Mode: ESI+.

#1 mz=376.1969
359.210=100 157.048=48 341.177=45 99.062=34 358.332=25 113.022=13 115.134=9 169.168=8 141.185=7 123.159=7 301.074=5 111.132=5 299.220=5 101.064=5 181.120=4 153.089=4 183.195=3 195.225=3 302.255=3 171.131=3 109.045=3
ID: Composition C17H30NO8+; not identified further. A better scan would help confirm this. Some main peaks are unassigned, so the spectrum may be mixed. RT = 128 s

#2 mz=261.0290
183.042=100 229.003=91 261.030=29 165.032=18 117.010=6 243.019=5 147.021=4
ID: Reads as metal adduct ion. Estimated probability 0.72. RT = 145 s

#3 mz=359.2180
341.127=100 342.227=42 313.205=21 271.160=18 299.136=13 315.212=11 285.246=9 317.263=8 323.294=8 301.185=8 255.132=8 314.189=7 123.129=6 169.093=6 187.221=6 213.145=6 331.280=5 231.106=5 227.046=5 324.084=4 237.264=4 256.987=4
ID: Ion formula probably C17H31N2O6+. This ion alone may not settle the call. Some main peaks are unassigned, so the spectrum may be mixed. RT = 231 s

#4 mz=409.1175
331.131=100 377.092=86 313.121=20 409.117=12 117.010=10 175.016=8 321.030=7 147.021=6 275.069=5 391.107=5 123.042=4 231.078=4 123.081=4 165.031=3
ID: Reads as metal adduct ion. Estimated probability 0.80. RT = 269 s

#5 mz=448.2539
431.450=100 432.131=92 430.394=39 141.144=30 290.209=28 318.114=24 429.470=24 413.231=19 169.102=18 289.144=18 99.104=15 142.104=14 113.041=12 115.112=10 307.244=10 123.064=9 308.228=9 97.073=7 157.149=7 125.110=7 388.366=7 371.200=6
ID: Fragments with one fitting formula: 169.102 C13H13+, 115.112 C7H15O+. Formula: undetermined. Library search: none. RT = 453 s

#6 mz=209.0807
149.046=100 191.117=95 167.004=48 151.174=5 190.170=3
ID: Ion formula probably C11H13O4+. Some main peaks are unassigned, so the spectrum may be mixed. RT = 902 s

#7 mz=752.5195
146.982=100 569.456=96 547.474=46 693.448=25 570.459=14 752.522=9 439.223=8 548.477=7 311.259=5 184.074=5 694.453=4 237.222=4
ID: Likely formula C40H76NO8P ([M+Na]+, ion C40H76NNaO8P+). Likely class: Glycerophospholipids. Estimated probability 0.81. RT = 1028 s.
Annotated peaks: 752.522 C40H76NNaO8P+ precursor | 693.448 C37H67NaO8P+ loss of C3H9N | 547.474 C35H63O4+ | 439.223 C21H37NaO6P+ | 311.259 C19H35O3+ | 146.982 C2H5NaO4P+

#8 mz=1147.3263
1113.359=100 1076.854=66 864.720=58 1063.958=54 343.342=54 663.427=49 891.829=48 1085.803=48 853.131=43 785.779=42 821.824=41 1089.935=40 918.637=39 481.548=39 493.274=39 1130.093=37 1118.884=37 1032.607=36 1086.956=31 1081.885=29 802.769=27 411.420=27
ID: Ion formula probably C54H60NaO26+. Some main peaks are unassigned, so the spectrum may be mixed. RT = 1307 s

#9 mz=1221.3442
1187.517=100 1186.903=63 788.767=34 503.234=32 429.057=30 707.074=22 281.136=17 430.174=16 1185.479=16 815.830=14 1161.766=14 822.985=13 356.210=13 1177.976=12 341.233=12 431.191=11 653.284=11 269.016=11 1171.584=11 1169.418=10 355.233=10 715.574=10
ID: Ion formula probably C62H61O26+. Some main peaks are unassigned, so the spectrum may be mixed. RT = 1343 s

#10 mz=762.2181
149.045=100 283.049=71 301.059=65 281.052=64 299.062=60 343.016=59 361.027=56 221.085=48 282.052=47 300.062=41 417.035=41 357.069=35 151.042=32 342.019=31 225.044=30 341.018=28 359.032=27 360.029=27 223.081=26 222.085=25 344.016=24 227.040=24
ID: Fragments with one fitting formula: 149.045 C5H9O5+. Formula: undetermined. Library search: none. RT = 1373 s

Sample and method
Organism: Homo sapiens
Acquired on: LTQ Orbitrap Velos
Extract: chloroform/methanol lipid phase (MPLEx)
Material: hepatocarcinoma cell line cells
Treatment: Ebola virus infection
Time: 0 h
Method: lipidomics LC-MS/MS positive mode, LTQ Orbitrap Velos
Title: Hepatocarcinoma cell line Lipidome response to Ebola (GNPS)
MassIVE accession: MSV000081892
